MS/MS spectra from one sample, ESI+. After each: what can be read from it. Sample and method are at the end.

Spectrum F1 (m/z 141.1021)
55.0550[108](C4H7+ (loss of C3H6N2O)) 58.0658[170](C3H8N+ (loss of C4H5NO)) 59.0611[281](C2H7N2+ (loss of C5H6O)) 69.0455[182](C3H5N2+ (loss of C4H8O))
74.0970[999](C4H12N+ (loss of C3HNO)) 82.0658[160](C5H8N+ (loss of C2H5NO)) 83.0499[146](C5H7O+ (loss of C2H6N2)) 98.0965[161](C6H12N+ (loss of HNCO))
99.0809[124](C6H11O+ (loss of CH2N2)) 99.0920[766](C5H11N2+ (loss of C2H2O)) 100.1123[181] 114.0893[112]
118.9671[186] 141.1020[951](C7H13N2O+ precursor)
C7H13N2O+; most likely C7H12N2O as [M+H]+. No structure assigned. Observed at 350 s.

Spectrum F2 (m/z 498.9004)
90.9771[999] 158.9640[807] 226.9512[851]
Likely salt cluster ion: C7H3O10F6Na6+. Observed at 351 s.

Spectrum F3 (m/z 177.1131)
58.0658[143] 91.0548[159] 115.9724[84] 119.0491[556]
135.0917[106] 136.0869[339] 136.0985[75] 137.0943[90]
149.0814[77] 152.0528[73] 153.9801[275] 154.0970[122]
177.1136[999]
Best ion formula, uncertain: C9H13N4+. Observed at 347 s.

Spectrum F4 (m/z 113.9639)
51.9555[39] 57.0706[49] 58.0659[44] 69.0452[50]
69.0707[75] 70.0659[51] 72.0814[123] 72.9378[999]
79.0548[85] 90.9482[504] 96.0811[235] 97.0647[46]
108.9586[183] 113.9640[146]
Likely iron adduct ion: FeC2H4NO+. This scan alone may not settle the call. Observed at 160 s.

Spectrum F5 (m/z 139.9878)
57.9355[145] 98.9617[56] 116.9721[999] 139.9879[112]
Reads as inorganic or metal-containing ion. Observed at 235 s.

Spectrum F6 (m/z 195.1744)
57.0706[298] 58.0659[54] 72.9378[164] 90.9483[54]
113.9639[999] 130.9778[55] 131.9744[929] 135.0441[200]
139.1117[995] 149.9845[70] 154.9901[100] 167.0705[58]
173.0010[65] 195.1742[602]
Ion formula C13H23O+; adduct and structure open. This scan alone may not settle the call. Some main peaks are unassigned, so the spectrum may be mixed. Observed at 153 s.

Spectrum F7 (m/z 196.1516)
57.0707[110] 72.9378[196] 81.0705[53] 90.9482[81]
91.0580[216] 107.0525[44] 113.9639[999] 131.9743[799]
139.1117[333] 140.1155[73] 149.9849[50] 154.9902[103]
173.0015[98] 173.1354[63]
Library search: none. No confident formula. Observed at 152 s.

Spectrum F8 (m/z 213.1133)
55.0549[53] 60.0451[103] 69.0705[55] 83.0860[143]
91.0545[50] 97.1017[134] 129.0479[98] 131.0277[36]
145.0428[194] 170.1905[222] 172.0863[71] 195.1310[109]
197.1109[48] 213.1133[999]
Best ion formula, uncertain: C12H13N4+. This ion alone may not settle the call. Observed at 349 s.

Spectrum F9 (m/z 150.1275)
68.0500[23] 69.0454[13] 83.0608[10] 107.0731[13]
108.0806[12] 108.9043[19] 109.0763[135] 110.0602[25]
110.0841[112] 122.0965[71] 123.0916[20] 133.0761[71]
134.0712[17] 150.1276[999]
Ion formula C10H16N+; adduct and structure open. Observed at 348 s.

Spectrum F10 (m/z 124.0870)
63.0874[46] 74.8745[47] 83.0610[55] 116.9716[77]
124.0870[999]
Best ion formula, uncertain: C6H10N3+. Observed at 332 s.

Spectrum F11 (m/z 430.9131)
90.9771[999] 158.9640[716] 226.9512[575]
Likely salt cluster ion: C6H6O12Na7+. Observed at 350 s.

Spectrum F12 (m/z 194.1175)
57.0708[52](C4H9+) 58.0659[176](C3H8N+) 72.0728[30] 74.9753[28]
95.0500[42](C6H7O+ (loss of C5H9NO)) 107.0496[52](C7H7O+ (loss of C4H9NO)) 121.1012[44](C9H13+ (loss of C2H3NO2)) 135.0440[625](C8H7O2+ (loss of C3H9N))
167.0696[40] 194.1174[999](C11H16NO2+ precursor)
[M]+ of C11H16NO2; a weak lead is (4-carboxyphenyl)methyl-trimethylazanium, C[N+](C)(C)Cc1ccc(C(=O)O)cc1 or something close to it. Observed at 155 s.
Ranked candidates for C11H16NO2 [M]+: (4-carboxyphenyl)methyl-trimethylazanium, C[N+](C)(C)Cc1ccc(C(=O)O)cc1 0.34 | (3-carboxyphenyl)methyl-trimethylazanium, C[N+](C)(C)Cc1cccc(C(=O)O)c1 0.06 | none of these 0.60

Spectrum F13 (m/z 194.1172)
58.0659[187](C3H8N+) 89.0600[40] 93.0701[22](C7H9+) 107.0494[25](C7H7O+ (loss of C4H9NO))
107.0854[29](C8H11+ (loss of C3H5NO2)) 124.0867[28] 135.0439[535](C8H7O2+ (loss of C3H9N)) 135.0910[54]
135.1166[40](C10H15+ (loss of CHNO2)) 136.0476[27] 152.0813[32] 152.1177[42]
152.1431[21] 194.1166[999](C11H16NO2+ precursor)
[M]+ of C11H16NO2; a weak lead is (4-carboxyphenyl)methyl-trimethylazanium, C[N+](C)(C)Cc1ccc(C(=O)O)cc1 or something close to it. Observed at 348 s.
Ranked candidates for C11H16NO2 [M]+: (4-carboxyphenyl)methyl-trimethylazanium, C[N+](C)(C)Cc1ccc(C(=O)O)cc1 0.33 | (3-carboxyphenyl)methyl-trimethylazanium, C[N+](C)(C)Cc1cccc(C(=O)O)c1 0.06 | none of these 0.61

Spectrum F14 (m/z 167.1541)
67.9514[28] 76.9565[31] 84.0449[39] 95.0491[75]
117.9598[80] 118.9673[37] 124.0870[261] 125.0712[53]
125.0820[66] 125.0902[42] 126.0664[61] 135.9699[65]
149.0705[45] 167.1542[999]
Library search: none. No confident formula. Observed at 159 s.

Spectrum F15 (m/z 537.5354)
134.1302[81] 281.2946[301](C18H37N2+) 282.2785[999](C18H36NO+) 299.3062[148](C18H39N2O+)
[M+H]+ of C34H68N2O2; a weak lead is N-[2-(hexadecanoylamino)ethyl]hexadecanamide, CCCCCCCCCCCCCCCC(=O)NCCNC(=O)CCCCCCCCCCCCCCC or something close to it. Class: Fatty Acyls. Observed at 161 s.
Ranked candidates for C34H68N2O2 [M+H]+: N-[2-(hexadecanoylamino)ethyl]hexadecanamide, CCCCCCCCCCCCCCCC(=O)NCCNC(=O)CCCCCCCCCCCCCCC 0.42 | 2-hexyl-N-[2-(2-hexyldecanoylamino)ethyl]decanamide, CCCCCCCCC(CCCCCC)C(=O)NCCNC(=O)C(CCCCCC)CCCCCCCC 0.04 | none of these 0.54

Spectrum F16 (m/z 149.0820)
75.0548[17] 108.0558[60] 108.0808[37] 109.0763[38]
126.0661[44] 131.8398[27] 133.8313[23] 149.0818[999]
Ion formula C7H9N4+; adduct and structure open. This scan alone may not settle the call. Observed at 344 s.

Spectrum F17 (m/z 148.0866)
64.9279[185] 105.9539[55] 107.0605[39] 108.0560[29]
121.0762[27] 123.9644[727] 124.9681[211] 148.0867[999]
Best ion formula, uncertain: C8H10N3+. Some main peaks are unassigned, so the spectrum may be mixed. Observed at 346 s.

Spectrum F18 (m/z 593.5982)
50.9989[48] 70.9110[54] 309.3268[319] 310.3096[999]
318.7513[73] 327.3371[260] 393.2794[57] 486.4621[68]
Ion formula C38H77N2O2+; adduct and structure open. Observed at 163 s.

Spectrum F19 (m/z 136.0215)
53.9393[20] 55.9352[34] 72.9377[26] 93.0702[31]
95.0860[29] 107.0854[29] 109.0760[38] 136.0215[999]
Best ion formula, uncertain: C7H6NS+. This scan alone may not settle the call. Observed at 160 s.

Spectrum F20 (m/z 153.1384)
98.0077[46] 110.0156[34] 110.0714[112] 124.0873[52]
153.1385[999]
Ion formula C9H17N2+; adduct and structure open. This scan alone may not settle the call. Observed at 344 s.

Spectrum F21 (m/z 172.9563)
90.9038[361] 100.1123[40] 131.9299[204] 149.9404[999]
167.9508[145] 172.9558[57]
Reads as inorganic or metal-containing ion. Observed at 150 s.

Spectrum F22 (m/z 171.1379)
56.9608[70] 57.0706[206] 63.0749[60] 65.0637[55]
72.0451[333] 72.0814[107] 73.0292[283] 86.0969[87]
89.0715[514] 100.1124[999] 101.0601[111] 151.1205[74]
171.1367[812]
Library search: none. No confident formula. Observed at 165 s.

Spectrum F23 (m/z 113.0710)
55.0549[25](C4H7+ (loss of CH2N2O)) 58.0658[35](C3H8N+ (loss of C2HNO)) 59.0611[106](C2H7N2+ (loss of C3H2O)) 68.0501[28](C4H6N+ (loss of CH3NO))
69.0454[370](C3H5N2+ (loss of C2H4O)) 70.0657[37](C4H8N+ (loss of HNCO)) 71.0496[27](C4H7O+ (loss of CH2N2)) 71.0692[25]
72.0814[79] 79.0547[28] 83.0609[209](C4H7N2+ (loss of CH2O)) 85.0765[25](C4H9N2+ (loss of CO))
96.0809[67] 113.0711[999](C5H9N2O+ precursor)
C5H9N2O+; most likely C5H8N2O as [M+H]+. No structure assigned. Observed at 348 s.

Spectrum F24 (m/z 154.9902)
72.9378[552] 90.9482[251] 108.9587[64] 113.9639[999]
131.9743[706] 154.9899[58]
Reads as inorganic or metal-containing ion. Observed at 156 s.

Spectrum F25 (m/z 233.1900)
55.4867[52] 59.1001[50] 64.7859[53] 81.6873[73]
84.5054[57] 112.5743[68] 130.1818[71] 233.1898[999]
Best ion formula, uncertain: C16H25O+. This scan alone may not settle the call. Observed at 149 s.

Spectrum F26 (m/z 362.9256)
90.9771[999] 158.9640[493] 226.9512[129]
Likely salt cluster ion: C5H5O10Na6+. Observed at 350 s.

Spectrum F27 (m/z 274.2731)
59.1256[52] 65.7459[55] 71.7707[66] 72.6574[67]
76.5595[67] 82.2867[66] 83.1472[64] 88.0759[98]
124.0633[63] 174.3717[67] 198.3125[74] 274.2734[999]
Ion formula C16H36NO2+; adduct and structure open. This scan alone may not settle the call. Observed at 347 s.

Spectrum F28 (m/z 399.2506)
55.0550[380](C4H7+) 57.0707[988](C4H9+) 58.0739[36] 59.0499[103](C3H7O+)
83.0861[367](C6H11+) 98.9847[193](H4O4P+) 101.0965[596](C6H13O+) 102.0997[40]
124.9998[61](C2H6O4P+) 143.0105[193](C2H8O5P+) 199.0730[999](C6H16O5P+) 299.1611[344](C12H28O6P+)
399.2549[45](C18H40O7P+ precursor)
Tentatively Tri(butoxyethyl)phosphate, CCCCOCCOP(=O)(OCCOCCCC)OCCOCCCC (C18H39O7P, [M+H]+). Observed at 154 s.
Ranked candidates for C18H39O7P [M+H]+: Tri(butoxyethyl)phosphate, CCCCOCCOP(=O)(OCCOCCCC)OCCOCCCC 0.57 | none of these 0.43

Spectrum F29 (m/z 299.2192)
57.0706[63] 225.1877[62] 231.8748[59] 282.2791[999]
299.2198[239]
Best ion formula, uncertain: C15H32NaO4+. This ion alone may not settle the call. Some main peaks are unassigned, so the spectrum may be mixed. Observed at 150 s.

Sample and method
Organism listed for the study: Rattus norvegicus
MS platform: Q Exactive
Study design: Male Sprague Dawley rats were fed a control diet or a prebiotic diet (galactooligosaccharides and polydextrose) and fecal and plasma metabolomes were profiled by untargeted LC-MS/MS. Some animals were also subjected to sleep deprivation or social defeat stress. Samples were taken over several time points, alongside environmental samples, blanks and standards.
Method: wash method
Study: ONR Primary - Stool and Plasma
MassIVE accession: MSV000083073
